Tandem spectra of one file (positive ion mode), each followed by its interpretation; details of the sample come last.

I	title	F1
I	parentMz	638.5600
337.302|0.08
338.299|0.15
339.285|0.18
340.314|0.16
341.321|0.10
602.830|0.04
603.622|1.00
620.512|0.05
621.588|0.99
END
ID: Ion formula probably C39H74NO5+. The selected precursor is its M+2 isotope peak. RT = 57.1 min

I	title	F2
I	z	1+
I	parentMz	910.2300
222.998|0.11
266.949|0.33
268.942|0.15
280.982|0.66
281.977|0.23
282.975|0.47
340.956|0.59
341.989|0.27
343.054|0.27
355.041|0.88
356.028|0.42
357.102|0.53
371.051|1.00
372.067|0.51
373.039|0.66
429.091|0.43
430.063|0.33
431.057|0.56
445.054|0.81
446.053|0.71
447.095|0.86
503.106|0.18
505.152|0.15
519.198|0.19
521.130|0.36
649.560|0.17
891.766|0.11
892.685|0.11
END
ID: Likely siloxane background ion. This scan alone may not settle the call. Confidence 0.93. RT = 57.1 min

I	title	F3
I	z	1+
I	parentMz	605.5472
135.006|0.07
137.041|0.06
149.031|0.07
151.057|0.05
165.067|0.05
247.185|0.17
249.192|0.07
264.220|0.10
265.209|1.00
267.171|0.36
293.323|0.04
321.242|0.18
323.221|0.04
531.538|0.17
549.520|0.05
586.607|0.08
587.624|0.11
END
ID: The ion is C39H73O4+. This scan alone may not settle the call. RT = 57.1 min

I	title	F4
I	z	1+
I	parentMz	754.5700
362.291|0.05
363.313|0.04
364.259|0.27 C18H39NO4P+
365.296|0.12
388.286|0.06
390.307|0.25
391.334|0.12
392.313|0.15
393.299|0.20 C24H41O4+
394.288|0.10
613.588|1.00 C42H77O2+ (loss of CH4NO5P)
695.514|0.06
736.623|0.16
END
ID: Ion formula probably C43H81NO7P+. Class: Glycerophospholipids. This scan alone may not settle the call. Confidence 0.74. RT = 57.1 min

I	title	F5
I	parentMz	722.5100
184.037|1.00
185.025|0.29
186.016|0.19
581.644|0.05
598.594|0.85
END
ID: The ion is C41H73NO7P+. This scan alone may not settle the call. RT = 57.2 min

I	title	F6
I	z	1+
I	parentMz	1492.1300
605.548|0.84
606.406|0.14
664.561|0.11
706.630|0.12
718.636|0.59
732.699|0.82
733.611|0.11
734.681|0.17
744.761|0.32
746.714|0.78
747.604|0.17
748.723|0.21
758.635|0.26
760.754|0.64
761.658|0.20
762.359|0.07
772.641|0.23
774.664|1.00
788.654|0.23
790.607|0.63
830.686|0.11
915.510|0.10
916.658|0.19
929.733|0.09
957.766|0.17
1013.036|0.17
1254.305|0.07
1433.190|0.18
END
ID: Ion formula probably C82H161N2O16P2+. This ion alone may not settle the call. Much of the strong signal is not assigned to this ion. RT = 57.2 min

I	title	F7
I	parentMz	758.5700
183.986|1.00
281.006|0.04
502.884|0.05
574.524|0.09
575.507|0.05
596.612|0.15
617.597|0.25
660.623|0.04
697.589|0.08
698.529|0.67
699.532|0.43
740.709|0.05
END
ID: Ion formula probably C42H81NO8P+. This scan alone may not settle the call. RT = 57.3 min

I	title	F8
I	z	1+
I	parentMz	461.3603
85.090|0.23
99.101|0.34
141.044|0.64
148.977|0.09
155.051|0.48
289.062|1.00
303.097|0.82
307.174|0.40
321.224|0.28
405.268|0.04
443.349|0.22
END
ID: Ion formula probably C29H49O4+. This scan alone may not settle the call. Much of the strong signal is not assigned to this ion. RT = 57.4 min

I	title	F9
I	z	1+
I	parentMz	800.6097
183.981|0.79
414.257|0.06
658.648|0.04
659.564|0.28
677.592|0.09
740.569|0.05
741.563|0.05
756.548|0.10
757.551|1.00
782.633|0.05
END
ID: Ion formula probably C45H87NO8P+. This scan alone may not settle the call. RT = 57.6 min

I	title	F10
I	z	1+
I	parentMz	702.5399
339.301|0.29
364.264|1.00 C25H34NO+
364.881|0.07
390.284|0.18
684.582|0.20
685.581|0.05
END
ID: Ion formula probably C39H77NO7P+. Class: Glycerophospholipids. Confidence 0.73. RT = 57.6 min

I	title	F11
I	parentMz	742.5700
146.981|0.25 C2H5NaO4P+
184.073|0.29
353.304|0.08 C22H41O3+
537.522|0.37 C35H69O3+
559.505|0.11
683.496|1.00 C37H73NaO7P+ (loss of C3H9N)
742.569|0.26 precursor
END
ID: Ion formula probably C40H82NNaO7P+. Class: Glycerophospholipids. Confidence 0.71. RT = 57.6 min

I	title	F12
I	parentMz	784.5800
183.979|0.14
601.552|0.13 C40H73O3+ (loss of C4H10NO5P)
643.628|0.14
723.665|0.05
724.602|0.37
725.535|1.00 C41H76NO7P+•
END
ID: A weak lead: PC 36:3, C44H82NO8P, [M+H]+. This scan alone may not settle the call. Confidence 0.67. RT = 57.7 min

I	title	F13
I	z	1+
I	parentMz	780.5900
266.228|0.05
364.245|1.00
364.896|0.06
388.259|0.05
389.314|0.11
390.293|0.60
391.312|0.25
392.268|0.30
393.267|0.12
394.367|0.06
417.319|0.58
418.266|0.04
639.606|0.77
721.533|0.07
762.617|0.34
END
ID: The ion is C45H83NO7P+. This scan alone may not settle the call. RT = 57.8 min

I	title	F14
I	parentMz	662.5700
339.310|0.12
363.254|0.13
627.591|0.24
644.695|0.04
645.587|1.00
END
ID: Ion formula probably C41H76NO5+. This scan alone may not settle the call. Much of the strong signal is not assigned to this ion. RT = 57.8 min

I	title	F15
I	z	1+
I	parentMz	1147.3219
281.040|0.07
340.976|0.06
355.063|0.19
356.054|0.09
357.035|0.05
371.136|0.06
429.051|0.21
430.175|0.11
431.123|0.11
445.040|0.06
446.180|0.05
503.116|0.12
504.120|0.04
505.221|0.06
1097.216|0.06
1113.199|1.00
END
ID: Ion formula probably C54H60NaO26+. Much of the strong signal is not assigned to this ion. RT = 57.9 min

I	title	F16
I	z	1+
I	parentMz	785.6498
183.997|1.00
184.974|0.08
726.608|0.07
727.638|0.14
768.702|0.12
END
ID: Ion formula probably C45H90N2O6P+. Much of the strong signal is not assigned to this ion. RT = 58.0 min

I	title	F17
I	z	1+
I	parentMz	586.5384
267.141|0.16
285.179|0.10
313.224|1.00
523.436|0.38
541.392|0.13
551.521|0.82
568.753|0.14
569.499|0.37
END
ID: Ion formula probably C35H72NO5+. This scan alone may not settle the call. Much of the strong signal is not assigned to this ion. RT = 58.2 min

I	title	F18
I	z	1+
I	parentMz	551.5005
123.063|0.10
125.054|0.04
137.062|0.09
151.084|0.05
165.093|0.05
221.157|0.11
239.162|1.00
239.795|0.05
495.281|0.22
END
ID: The ion is C35H67O4+. This scan alone may not settle the call. RT = 58.2 min

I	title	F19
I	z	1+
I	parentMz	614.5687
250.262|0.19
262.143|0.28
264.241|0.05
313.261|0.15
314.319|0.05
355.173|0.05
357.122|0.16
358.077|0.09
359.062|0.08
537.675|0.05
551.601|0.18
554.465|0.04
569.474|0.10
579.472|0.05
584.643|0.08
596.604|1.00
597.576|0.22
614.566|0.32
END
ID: Ion formula probably C37H76NO5+. This scan alone may not settle the call. Much of the strong signal is not assigned to this ion. RT = 58.3 min

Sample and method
Organism or sample type: Mus musculus
MS platform: LTQ Orbitrap Velos
Method: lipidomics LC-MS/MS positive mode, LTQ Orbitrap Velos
Time: 1 days
Material: lung
Data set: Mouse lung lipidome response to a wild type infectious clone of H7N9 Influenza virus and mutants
